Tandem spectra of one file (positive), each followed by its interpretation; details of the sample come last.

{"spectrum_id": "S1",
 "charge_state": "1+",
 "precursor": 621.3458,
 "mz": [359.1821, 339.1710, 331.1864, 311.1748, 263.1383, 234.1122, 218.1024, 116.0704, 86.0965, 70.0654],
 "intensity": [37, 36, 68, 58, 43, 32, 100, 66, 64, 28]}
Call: The ion at 311.1748 would be the monomer if this is a proton-bound dimer. By mass alone: 116.0704 C5H10NO2+, 86.0965 C5H12N+, 70.0654 C4H8N+. Commonly read as 86.0965 (leucine or isoleucine immonium), 70.0654 (proline immonium), though other structures fit. RT 3.0 min.

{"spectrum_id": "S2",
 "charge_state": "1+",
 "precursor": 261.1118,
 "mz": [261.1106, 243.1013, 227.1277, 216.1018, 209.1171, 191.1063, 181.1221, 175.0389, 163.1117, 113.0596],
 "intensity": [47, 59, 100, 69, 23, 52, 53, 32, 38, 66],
 "annotation": ["C15H17O4+ (precursor)", "C15H15O3+", "", "", "", "C12H15O2+", "", "C10H7O3+", "C11H15O+", "C6H9O2+"]}
Call: C15H17O4+; most likely C15H16O4 as [M+H]+. No structure assigned. Estimated probability 0.88. RT 3.0 min.

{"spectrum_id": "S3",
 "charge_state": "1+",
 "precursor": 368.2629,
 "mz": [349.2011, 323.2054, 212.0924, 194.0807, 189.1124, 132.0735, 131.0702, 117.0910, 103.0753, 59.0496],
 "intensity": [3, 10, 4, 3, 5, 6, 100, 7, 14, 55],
 "annotation": ["", "C15H31O7+", "", "", "C9H17O4+", "", "C6H11O3+", "C6H13O2+", "C5H11O2+", "C3H7O+"]}
Call: C17H38NO7+; most likely C17H34O7 as [M+NH4]+. No structure assigned. This scan alone may not settle the call. Estimated probability 0.81. RT 3.0 min.

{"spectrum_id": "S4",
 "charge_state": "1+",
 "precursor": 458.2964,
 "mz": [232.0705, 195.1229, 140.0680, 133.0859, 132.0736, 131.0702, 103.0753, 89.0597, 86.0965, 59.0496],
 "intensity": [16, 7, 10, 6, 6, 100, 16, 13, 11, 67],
 "annotation": ["", "C8H19O5+", "", "C6H13O3+", "", "C6H11O3+", "C5H11O2+", "C4H9O2+", "", "C3H7O+"]}
Call: Ion formula probably C20H44NO10+. Estimated probability 0.54. RT 3.0 min.

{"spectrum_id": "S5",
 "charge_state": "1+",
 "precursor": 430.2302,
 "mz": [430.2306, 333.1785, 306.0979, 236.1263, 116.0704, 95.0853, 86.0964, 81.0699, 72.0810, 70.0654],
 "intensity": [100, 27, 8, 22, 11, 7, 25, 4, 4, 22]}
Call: By mass alone: 116.0704 C5H10NO2+, 95.0853 C7H11+, 86.0964 C5H12N+, 81.0699 C6H9+, 72.0810 C4H10N+, 70.0654 C4H8N+. Commonly read as 86.0964 (leucine or isoleucine immonium), 70.0654 (proline immonium), though other structures fit. RT 3.0 min.

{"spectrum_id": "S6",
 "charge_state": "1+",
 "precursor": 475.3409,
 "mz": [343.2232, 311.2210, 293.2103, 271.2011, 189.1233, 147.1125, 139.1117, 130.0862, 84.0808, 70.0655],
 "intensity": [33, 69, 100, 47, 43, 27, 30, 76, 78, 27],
 "annotation": ["C17H31N2O5+", "C18H31O4+", "", "C14H27N2O3+", "C8H17N2O3+", "C6H15N2O2+", "C9H15O+", "C6H12NO2+", "C5H10N+", "C4H8N+"]}
Call: Ion formula probably C24H47N2O7+. Estimated probability 0.59. RT 3.0 min.

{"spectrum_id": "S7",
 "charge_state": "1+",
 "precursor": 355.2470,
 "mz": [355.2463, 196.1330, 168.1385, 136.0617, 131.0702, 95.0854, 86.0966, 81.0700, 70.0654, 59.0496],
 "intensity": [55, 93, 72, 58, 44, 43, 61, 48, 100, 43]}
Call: By mass alone: 95.0854 C7H11+, 86.0966 C5H12N+, 81.0700 C6H9+, 70.0654 C4H8N+, 59.0496 C3H7O+. Commonly read as 86.0966 (leucine or isoleucine immonium), 70.0654 (proline immonium), though other structures fit. RT 3.0 min.

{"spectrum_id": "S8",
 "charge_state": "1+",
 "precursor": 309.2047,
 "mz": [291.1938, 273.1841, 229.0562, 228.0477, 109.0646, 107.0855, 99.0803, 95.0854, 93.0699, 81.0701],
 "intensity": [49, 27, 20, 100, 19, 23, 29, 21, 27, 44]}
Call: Precursor loses H2O to 291.1938, 2 H2O to 273.1841. By mass alone: 107.0855 C8H11+, 95.0854 C7H11+, 93.0699 C7H9+, 81.0701 C6H9+. RT 3.0 min.

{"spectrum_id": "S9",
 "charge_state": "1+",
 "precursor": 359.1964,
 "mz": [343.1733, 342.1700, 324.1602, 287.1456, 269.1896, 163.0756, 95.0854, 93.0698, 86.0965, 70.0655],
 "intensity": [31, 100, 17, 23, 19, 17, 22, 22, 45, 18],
 "annotation": ["", "C20H24NO4+", "C20H22NO3+", "", "C19H25O+", "C10H11O2+", "C7H11+", "C7H9+", "C5H12N+", "C4H8N+"]}
Call: C20H27N2O4+; most likely C20H26N2O4 as [M+H]+. No structure assigned. This scan alone may not settle the call. Estimated probability 0.73. RT 3.0 min.
Structure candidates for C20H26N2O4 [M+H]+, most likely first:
- O=C(O)CCCCCCCC1NC(C(=O)O)Cc2c1[nH]c1ccccc21 (in silico), p=16%
- something else, p=84%

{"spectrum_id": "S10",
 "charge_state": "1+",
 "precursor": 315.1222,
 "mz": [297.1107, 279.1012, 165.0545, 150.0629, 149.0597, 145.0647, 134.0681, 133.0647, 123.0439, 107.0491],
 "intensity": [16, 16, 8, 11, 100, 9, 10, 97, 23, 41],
 "annotation": ["C18H17O4+", "C18H15O3+", "C9H9O3+", "", "C9H9O2+", "C10H9O+", "", "C9H9O+", "C7H7O2+", "C7H7O+"]}
Call: C18H19O5+; most likely C18H18O5 as [M+H]+. No structure assigned. Likely class: Furanoid lignans. Estimated probability 0.97. RT 3.0 min.
Structure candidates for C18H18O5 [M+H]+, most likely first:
- 4-Hydroxyenterolactone, O=C1OCC(Cc2cccc(O)c2)C1Cc1ccc(O)c(O)c1, p=23%
- 4'-Hydroxyenterolactone, O=C1OCC(Cc2ccc(O)c(O)c2)C1Cc1cccc(O)c1, p=20%
- 5-Hydroxyenterolactone, O=C1OCC(Cc2cccc(O)c2)C1Cc1cc(O)cc(O)c1, p=6%
- 2'-Hydroxyenterolactone, O=C1OCC(Cc2cccc(O)c2O)C1Cc1cccc(O)c1, p=5%
- something else, p=46%

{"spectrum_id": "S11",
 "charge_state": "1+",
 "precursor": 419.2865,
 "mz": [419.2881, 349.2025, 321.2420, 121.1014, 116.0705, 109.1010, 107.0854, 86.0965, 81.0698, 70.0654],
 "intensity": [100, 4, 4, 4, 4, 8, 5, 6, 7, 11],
 "annotation": ["C22H40N2NaO4+ (precursor)", "", "", "C9H13+", "C5H10NO2+", "C8H13+", "C8H11+", "C5H12N+", "C6H9+", "C4H8N+"]}
Call: Ion formula probably C22H40N2NaO4+. Another ion of the same compound would help confirm this. Estimated probability 0.72. RT 3.0 min.

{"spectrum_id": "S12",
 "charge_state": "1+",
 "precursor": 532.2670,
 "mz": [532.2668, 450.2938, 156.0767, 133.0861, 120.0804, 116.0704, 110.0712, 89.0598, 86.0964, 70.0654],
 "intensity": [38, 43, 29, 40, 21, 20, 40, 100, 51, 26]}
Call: By mass alone: 120.0804 C8H10N+, 116.0704 C5H10NO2+, 89.0598 C4H9O2+, 86.0964 C5H12N+, 70.0654 C4H8N+. Commonly read as 120.0804 (phenylalanine immonium), 89.0598 (polyethylene glycol unit), 86.0964 (leucine or isoleucine immonium), though other structures fit. Tentative formulas, best first: C24H42N3O8S+ (score 0.44, explains 91%). RT 3.0 min.

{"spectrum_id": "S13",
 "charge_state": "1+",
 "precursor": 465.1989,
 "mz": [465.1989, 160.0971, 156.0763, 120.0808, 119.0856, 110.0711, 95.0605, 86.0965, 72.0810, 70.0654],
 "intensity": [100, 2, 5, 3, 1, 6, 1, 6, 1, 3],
 "annotation": ["C24H30N2NaO6+ (precursor)", "C7H14NO3+", "", "C8H10N+", "C9H11+", "", "C5H7N2+", "C5H12N+", "C4H10N+", "C4H8N+"]}
Call: C24H30N2NaO6+; most likely C24H30N2O6 as [M+Na]+. No structure assigned. Another ion of the same compound would help confirm this. Estimated probability 0.80. RT 3.0 min.

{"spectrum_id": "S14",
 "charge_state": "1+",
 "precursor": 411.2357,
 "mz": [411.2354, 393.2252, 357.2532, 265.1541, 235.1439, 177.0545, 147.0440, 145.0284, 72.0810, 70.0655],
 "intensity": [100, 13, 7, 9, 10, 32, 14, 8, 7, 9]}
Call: Precursor loses H2O to 393.2252. By mass alone: 72.0810 C4H10N+, 70.0655 C4H8N+. Commonly read as 70.0655 (proline immonium), though other structures fit. RT 3.0 min.

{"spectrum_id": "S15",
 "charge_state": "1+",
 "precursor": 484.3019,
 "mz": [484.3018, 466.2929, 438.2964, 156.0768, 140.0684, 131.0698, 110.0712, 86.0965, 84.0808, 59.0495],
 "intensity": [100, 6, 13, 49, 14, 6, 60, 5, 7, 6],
 "annotation": ["C24H42N3O7+ (precursor)", "C24H40N3O6+", "C23H40N3O5+", "C6H10N3O2+", "", "C6H11O3+", "C5H8N3+", "C5H12N+", "C5H10N+", "C3H7O+"]}
Call: C24H42N3O7+; most likely C24H41N3O7 as [M+H]+. No structure assigned. Likely class: Carboxylic acids and derivatives. This scan alone may not settle the call. Estimated probability 0.76. RT 3.0 min.

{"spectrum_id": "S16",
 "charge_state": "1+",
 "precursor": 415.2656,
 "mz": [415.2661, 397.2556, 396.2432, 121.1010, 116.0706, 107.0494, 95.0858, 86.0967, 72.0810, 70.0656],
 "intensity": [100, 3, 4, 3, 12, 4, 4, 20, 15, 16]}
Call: Precursor loses H2O to 397.2556. By mass alone: 121.1010 C9H13+, 116.0706 C5H10NO2+, 95.0858 C7H11+, 86.0967 C5H12N+, 72.0810 C4H10N+, 70.0656 C4H8N+. Commonly read as 86.0967 (leucine or isoleucine immonium), 70.0656 (proline immonium), though other structures fit. RT 3.1 min.

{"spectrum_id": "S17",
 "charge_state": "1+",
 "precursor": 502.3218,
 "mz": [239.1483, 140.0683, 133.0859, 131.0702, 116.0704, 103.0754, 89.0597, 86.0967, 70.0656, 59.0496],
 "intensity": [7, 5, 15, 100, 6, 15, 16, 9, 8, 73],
 "annotation": ["C10H23O6+", "", "C6H13O3+", "C6H11O3+", "", "C5H11O2+", "C4H9O2+", "", "", "C3H7O+"]}
Call: Ion formula probably C22H48NO11+. Estimated probability 0.59. RT 3.1 min.

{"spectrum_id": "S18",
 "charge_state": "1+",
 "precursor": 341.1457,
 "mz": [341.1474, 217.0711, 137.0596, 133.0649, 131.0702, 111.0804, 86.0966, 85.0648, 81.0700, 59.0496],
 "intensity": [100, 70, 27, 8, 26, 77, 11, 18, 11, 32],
 "annotation": ["C17H22N2NaO4+ (precursor)", "C10H12NNaO3+•", "C8H9O2+", "C9H9O+", "C6H11O3+", "C7H11O+", "C5H12N+", "C5H9O+", "C6H9+", "C3H7O+"]}
Call: Ion formula probably C17H22N2NaO4+. Another ion of the same compound would help confirm this. Estimated probability 0.85. RT 3.1 min.

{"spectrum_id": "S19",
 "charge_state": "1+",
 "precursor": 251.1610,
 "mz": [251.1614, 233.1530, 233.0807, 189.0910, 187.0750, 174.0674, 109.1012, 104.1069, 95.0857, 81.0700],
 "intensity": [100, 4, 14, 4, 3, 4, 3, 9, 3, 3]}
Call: By mass alone: 109.1012 C8H13+, 104.1069 C5H14NO+, 95.0857 C7H11+, 81.0700 C6H9+. Commonly read as 104.1069 (choline), though other structures fit. RT 3.1 min.

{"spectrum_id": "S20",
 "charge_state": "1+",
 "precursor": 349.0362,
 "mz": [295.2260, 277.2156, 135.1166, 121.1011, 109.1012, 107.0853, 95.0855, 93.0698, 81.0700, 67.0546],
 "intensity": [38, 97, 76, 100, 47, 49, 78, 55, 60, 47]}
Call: By mass alone: 135.1166 C10H15+, 121.1011 C9H13+, 109.1012 C8H13+, 107.0853 C8H11+, 95.0855 C7H11+, 93.0698 C7H9+, 81.0700 C6H9+, 67.0546 C5H7+. RT 3.1 min.

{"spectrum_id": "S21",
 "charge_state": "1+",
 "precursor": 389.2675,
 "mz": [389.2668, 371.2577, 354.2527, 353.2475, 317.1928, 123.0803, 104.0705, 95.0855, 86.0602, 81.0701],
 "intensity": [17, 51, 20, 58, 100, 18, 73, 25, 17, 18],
 "annotation": ["C24H37O4+ (precursor)", "C24H35O3+", "", "C24H33O2+", "", "C8H11O+", "", "C7H11+", "", "C6H9+"]}
Call: Ion formula probably C24H37O4+. Estimated probability 0.74. RT 3.1 min.

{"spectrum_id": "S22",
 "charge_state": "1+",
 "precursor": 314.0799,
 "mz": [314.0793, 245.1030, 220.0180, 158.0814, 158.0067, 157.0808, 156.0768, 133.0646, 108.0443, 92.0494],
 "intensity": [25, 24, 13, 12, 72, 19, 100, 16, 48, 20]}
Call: By mass alone: 92.0494 C6H6N+. Tentative formulas, best first: C12H16N3O5S+ (score 0.38, explains 78%). RT 3.1 min.

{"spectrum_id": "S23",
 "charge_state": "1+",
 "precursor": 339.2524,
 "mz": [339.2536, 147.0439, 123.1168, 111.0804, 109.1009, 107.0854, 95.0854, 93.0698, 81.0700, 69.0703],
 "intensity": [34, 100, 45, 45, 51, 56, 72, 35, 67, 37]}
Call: By mass alone: 123.1168 C9H15+, 109.1009 C8H13+, 107.0854 C8H11+, 95.0854 C7H11+, 93.0698 C7H9+, 81.0700 C6H9+, 69.0703 C5H9+. RT 3.1 min.

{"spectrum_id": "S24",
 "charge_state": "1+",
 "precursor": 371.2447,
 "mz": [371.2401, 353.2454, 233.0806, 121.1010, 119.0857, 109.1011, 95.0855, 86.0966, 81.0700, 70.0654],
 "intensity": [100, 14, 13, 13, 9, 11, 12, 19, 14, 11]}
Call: By mass alone: 121.1010 C9H13+, 119.0857 C9H11+, 109.1011 C8H13+, 95.0855 C7H11+, 86.0966 C5H12N+, 81.0700 C6H9+, 70.0654 C4H8N+. Commonly read as 86.0966 (leucine or isoleucine immonium), 70.0654 (proline immonium), though other structures fit. RT 3.1 min.

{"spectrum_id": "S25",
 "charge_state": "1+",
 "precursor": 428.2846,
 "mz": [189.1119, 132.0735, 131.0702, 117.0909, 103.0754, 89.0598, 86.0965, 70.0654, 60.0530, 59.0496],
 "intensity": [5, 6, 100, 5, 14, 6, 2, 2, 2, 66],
 "annotation": ["C9H17O4+", "", "C6H11O3+", "C6H13O2+", "C5H11O2+", "C4H9O2+", "", "", "", "C3H7O+"]}
Call: C19H42NO9+; most likely C19H38O9 as [M+NH4]+. No structure assigned. Estimated probability 0.86. RT 3.1 min.

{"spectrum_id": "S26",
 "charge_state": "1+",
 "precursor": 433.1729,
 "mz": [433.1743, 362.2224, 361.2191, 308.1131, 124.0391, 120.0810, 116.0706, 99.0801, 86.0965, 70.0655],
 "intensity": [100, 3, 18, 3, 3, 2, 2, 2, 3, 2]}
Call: The ion is C23H26N2NaO5+. Another ion of the same compound would help confirm this. RT 3.1 min.

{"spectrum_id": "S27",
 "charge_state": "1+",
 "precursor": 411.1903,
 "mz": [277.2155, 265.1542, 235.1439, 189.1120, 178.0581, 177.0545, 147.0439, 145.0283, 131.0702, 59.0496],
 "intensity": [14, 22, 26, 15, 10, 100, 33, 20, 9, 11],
 "annotation": ["", "C14H21N2O3+", "C13H19N2O2+ (*NCCCCNC(=O)C=Cc1ccc(O)cc1)", "C9H17O4+", "", "C10H9O3+ feruloyl acylium", "C9H7O2+ coumaroyl acylium", "C9H5O2+", "C6H11O3+", "C3H7O+"]}
Call: Likely COc1cc(C=CC(=O)NCCCCNC(=O)C=Cc2ccc(O)cc2)ccc1O (C23H26N2O5, [M+H]+). Likely class: Cinnamic acids and derivatives. Estimated probability 0.70. RT 3.1 min.
Structure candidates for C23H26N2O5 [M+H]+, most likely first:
- COc1cc(C=CC(=O)NCCCCNC(=O)C=Cc2ccc(O)cc2)ccc1O, p=70%
- Coumaroyl feruloylputrescine, COc1cc(C=CC(=O)N(CCCCN)C(=O)C=Cc2ccc(O)cc2)ccc1O, p=4%
- something else, p=26%

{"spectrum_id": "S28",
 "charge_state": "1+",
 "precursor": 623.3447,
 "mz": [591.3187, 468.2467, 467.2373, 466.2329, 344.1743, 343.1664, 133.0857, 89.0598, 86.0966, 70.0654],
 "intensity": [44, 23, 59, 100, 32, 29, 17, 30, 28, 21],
 "annotation": ["C33H43N4O6+", "C26H34N3O5+", "", "C26H32N3O5+", "C22H22N3O+", "C19H23N2O4+", "", "", "C5H12N+", "C4H8N+"]}
Call: Ion formula probably C34H47N4O7+. Estimated probability 0.66. RT 3.1 min.

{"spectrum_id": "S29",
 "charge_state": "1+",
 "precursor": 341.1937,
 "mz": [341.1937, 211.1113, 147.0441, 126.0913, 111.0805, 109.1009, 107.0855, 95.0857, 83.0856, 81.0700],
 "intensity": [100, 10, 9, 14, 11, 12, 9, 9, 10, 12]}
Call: By mass alone: 109.1009 C8H13+, 107.0855 C8H11+, 95.0857 C7H11+, 83.0856 C6H11+, 81.0700 C6H9+. RT 3.2 min.

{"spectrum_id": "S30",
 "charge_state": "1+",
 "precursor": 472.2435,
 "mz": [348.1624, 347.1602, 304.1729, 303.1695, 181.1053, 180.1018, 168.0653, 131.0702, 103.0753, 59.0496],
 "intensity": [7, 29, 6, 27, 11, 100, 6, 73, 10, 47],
 "annotation": ["", "C18H23N2O5+", "", "C17H23N2O3+", "", "C10H14NO2+", "C8H10NO3+", "C6H11O3+", "C5H11O2+", "C3H7O+"]}
Call: Ion formula probably C25H34N3O6+. Another ion of the same compound would help confirm this. Estimated probability 0.60. RT 3.2 min.

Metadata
Species: Mus musculus
MS platform: Q Exactive
Preparation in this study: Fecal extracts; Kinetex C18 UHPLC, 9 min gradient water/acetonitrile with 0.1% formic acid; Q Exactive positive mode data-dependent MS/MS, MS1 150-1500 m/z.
Material: feces
Strain: C57BL/6N
Method: C18 UHPLC, Q Exactive, positive mode
Dataset: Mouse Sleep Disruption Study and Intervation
